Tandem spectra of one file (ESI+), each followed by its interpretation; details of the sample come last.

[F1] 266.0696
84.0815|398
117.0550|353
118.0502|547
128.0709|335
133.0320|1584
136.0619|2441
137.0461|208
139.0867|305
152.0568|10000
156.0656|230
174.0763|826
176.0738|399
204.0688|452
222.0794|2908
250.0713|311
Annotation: Losses from the precursor: CO2 to 222.0794. By mass alone: 174.0763 C7H12NO4+, 136.0619 C5H6N5+, 118.0502 C4H8NO3+. Observed at 0.4 min.

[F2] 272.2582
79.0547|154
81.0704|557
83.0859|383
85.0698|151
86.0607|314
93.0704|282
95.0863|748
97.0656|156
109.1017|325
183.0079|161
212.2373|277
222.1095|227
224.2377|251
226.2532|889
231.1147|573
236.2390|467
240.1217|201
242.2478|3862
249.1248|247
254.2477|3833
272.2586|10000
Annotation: Losses from the precursor: H2O to 254.2477, CH2O to 242.2478, CH2O2 to 226.2532. [M+H]+ of C16H33NO2; a weak lead is 3-dehydrohexadecasphinganine, CCCCCCCCCCCCCC(=O)C(N)CO or something close to it. (p = 0.55). Observed at 5.1 min.
Structure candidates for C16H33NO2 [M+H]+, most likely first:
- 3-dehydrohexadecasphinganine, CCCCCCCCCCCCCC(=O)C(N)CO 0.55
- other 0.45

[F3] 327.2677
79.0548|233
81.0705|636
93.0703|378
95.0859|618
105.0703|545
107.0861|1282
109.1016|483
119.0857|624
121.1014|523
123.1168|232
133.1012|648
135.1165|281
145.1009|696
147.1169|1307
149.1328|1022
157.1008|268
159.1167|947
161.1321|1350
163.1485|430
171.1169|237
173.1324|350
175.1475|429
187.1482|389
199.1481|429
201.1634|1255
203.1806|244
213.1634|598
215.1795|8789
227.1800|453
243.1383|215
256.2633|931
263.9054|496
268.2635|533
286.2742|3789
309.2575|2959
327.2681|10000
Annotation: Losses from the precursor: H2O to 309.2575. Best ion formula, uncertain: C23H35O+. (p = 0.69). Observed at 5.2 min.

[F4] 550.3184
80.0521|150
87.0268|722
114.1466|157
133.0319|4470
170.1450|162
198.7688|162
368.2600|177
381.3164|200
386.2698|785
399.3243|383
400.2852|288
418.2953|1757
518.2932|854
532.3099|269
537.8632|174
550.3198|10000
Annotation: Losses from the precursor: CH4O to 518.2932. Formula candidates: C30H48NO6S+ (75% of fragment height). Observed at 5.2 min.

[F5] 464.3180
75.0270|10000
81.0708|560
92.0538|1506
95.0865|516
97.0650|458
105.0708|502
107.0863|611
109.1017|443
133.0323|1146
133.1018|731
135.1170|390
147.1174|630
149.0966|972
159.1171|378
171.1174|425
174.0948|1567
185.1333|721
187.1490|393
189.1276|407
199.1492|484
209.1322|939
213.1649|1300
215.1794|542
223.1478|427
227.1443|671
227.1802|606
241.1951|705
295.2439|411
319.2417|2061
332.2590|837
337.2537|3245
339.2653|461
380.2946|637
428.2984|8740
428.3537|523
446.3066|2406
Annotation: Losses from the precursor: 2 H2O to 428.2984. Tentatively CSCCNC(=O)CCC(C)C1CCC2C3C(O)CC4CC(O)CCC4(C)C3CC(O)C12C (C27H47NO4S, [M+H-H2O]+). Likely class: Steroids and steroid derivatives. (p = 0.56). Observed at 5.5 min.
Structure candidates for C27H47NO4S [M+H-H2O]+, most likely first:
- CSCCNC(=O)CCC(C)C1CCC2C3C(O)CC4CC(O)CCC4(C)C3CC(O)C12C 0.56
- CSCCNC(=O)CCC(C)C1CCC2C3C(O)C(O)C4CC(O)CCC4(C)C3CCC12C 0.09
- other 0.35

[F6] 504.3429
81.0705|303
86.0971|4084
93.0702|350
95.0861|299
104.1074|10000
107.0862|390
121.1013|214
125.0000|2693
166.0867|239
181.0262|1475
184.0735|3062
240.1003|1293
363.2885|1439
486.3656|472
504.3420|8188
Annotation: By mass alone: 104.1074 C5H14NO+, 86.0971 C5H12N+. Formula candidates: C24H52NNaO6P+ (89% of fragment height). Observed at 6.0 min.

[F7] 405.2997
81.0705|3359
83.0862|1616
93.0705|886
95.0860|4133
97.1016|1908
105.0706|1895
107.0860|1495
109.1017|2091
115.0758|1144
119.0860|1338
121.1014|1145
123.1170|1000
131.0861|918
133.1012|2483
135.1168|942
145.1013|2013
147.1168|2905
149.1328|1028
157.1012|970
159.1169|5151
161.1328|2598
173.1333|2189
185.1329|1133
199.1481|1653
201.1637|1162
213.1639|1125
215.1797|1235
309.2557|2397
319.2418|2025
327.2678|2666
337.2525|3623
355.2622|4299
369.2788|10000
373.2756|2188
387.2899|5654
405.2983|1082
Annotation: Losses from the precursor: H2O to 387.2899, 2 H2O to 369.2788. [M+H]+ of C25H40O4; a weak lead is COC(=O)CCC(C)C1CCC2C3CC(=O)C4CC(O)CCC4(C)C3CCC12C or something close to it. Likely class: Steroids and steroid derivatives. (p = 0.67). Observed at 6.1 min.

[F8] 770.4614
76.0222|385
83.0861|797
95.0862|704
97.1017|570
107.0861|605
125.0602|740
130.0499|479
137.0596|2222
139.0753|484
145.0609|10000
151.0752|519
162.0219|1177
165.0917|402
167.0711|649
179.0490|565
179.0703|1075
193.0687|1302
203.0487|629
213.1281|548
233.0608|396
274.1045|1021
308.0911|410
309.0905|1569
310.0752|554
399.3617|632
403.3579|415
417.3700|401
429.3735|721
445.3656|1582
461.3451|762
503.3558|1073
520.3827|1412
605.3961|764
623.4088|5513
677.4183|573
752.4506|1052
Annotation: By mass alone: 167.0711 C9H11O3+, 145.0609 C5H9N2O3+, 125.0602 C7H9O2+, 107.0861 C8H11+, 97.1017 C7H13+, 95.0862 C7H11+, 83.0861 C6H11+. Observed at 6.3 min.

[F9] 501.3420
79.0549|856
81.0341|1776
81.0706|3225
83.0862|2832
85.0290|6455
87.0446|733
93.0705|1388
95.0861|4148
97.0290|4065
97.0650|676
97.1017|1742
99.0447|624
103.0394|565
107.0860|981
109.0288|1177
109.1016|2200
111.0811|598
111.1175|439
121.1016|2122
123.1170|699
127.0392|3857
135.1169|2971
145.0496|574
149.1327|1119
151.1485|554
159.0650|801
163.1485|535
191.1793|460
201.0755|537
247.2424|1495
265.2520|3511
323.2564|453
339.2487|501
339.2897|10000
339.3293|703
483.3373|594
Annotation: Losses from the precursor: C6H10O5 to 339.2897. By mass alone: 135.1169 C10H15+, 127.0392 C6H7O3+, 109.1016 C8H13+, 97.0290 C5H5O2+, 95.0861 C7H11+, 85.0290 C4H5O2+, 83.0862 C6H11+, 81.0341 C5H5O+. Formula candidates: C27H49O8+ (88% of fragment height). The first would be C27H48O8 as [M+H]+. Observed at 6.4 min.

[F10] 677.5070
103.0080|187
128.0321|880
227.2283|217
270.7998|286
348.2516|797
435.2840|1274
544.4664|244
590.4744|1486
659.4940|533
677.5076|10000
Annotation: Likely formula C37H70N2O7 ([M+Na]+, ion C37H70N2NaO7+). Observed at 9.1 min.

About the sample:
Organism or sample type: Mus musculus
Acquired on: Q Exactive
Study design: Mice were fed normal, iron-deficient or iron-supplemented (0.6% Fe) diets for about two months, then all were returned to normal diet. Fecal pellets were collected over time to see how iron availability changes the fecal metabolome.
Time: day 68
Extract: methanol-water (4:1)
Method: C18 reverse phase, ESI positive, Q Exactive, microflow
Health: healthy
Treatment: normal diet (control)
Material: feces
Title: 09182020 Mouse diet study microflow
Keywords: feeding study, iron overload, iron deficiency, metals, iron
